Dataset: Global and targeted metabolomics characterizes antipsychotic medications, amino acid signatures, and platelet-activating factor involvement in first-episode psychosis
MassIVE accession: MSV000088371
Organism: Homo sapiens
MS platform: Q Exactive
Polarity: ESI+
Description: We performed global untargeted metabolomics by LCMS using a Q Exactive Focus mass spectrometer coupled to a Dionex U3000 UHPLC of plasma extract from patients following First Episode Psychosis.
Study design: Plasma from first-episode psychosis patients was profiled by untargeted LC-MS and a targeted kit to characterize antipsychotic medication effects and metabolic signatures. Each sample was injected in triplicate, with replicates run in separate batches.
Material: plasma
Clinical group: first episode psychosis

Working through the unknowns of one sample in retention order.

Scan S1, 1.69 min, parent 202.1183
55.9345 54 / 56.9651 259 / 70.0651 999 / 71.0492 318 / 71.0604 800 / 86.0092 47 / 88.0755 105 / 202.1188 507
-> Composition C8H16N3O3+; not identified further. Likely class: Carboxylic acids and derivatives. This scan alone may not settle the call. Estimated probability 0.98.
Fragment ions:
- 202.1188 = C8H16N3O3+ precursor
- 88.0755 = C4H10NO+
- 71.0604 = C3H7N2+
- 71.0492 = C4H7O+
- 70.0651 = C4H8N+
Ranked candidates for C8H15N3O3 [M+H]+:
- 0.29 2-Oxo-5-(3,3-dimethylguanidine-1-yl)pentanoic acid, CN(C)C(N)=NCCCC(=O)C(=O)O
- 0.27 5-(3,3'-dimethylguanidino)-2-oxopentanoate, CN=C(NC)NCCCC(=O)C(=O)O
- 0.44 something else

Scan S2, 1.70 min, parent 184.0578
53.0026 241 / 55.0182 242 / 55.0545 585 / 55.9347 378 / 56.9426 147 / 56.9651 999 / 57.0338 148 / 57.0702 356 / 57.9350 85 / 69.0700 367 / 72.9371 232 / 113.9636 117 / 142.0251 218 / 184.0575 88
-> Composition C6H11NNaO4+; not identified further. Another ion of the same compound would help confirm this.

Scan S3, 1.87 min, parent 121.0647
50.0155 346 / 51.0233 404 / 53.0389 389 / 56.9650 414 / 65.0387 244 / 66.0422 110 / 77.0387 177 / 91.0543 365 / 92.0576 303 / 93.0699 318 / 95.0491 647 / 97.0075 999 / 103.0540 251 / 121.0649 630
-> Composition C8H9O+; not identified further. Estimated probability 1.00.
Fragment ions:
- 121.0649 = C8H9O+ precursor
- 103.0540 = C8H7+ (H2O lost)
- 95.0491 = C6H7O+ (C2H2 lost)
- 93.0699 = C7H9+ (CO lost)
- 91.0543 = C7H7+ (CH2O lost)
- 77.0387 = C6H5+ (C2H4O lost)
- 65.0387 = C5H5+ (C3H4O lost)
- 53.0389 = C4H5+ (C4H4O lost)
- 51.0233 = C4H3+ (C4H6O lost)
- 50.0155 = C4H2+•

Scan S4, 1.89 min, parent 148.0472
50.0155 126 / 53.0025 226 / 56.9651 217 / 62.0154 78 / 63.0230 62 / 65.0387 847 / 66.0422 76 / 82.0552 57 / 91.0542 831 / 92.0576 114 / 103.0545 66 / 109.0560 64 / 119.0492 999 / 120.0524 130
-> Composition C9H7O2+; not identified further. What was isolated is the M+1 isotope of that ion. Estimated probability 0.98.

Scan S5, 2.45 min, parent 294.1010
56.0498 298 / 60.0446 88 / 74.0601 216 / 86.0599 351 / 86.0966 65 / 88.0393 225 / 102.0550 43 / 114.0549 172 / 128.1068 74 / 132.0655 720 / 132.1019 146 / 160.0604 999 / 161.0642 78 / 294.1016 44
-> [M+H]+ of C10H16N2O8, probably EDTA, O=C(O)CN(CCN(CC(=O)O)CC(=O)O)CC(=O)O. What was isolated is the M+1 isotope of that ion. Estimated probability 0.70.

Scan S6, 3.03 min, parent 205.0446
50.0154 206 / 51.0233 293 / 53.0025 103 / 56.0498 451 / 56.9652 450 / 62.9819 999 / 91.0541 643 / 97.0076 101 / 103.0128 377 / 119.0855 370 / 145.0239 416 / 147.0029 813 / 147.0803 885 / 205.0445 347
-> Mass differences fit C2H4O2 to 145.0239. By mass alone: 91.0541 C7H7+, 51.0233 C4H3+. Formula: undetermined. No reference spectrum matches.

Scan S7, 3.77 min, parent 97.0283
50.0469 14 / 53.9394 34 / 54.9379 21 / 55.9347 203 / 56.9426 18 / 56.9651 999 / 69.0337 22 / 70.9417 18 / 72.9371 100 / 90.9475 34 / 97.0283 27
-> Reads as inorganic or metal-containing ion. Estimated probability 0.80.

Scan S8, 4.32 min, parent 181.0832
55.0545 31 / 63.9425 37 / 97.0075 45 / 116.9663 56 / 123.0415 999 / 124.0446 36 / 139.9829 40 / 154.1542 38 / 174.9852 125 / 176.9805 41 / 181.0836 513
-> Best ion formula, uncertain: C8H14NaO3+. Estimated probability 0.72.
Fragment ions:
- 181.0836 = C8H14NaO3+ precursor
- 123.0415 = C5H8NaO2+ (C3H6O lost)
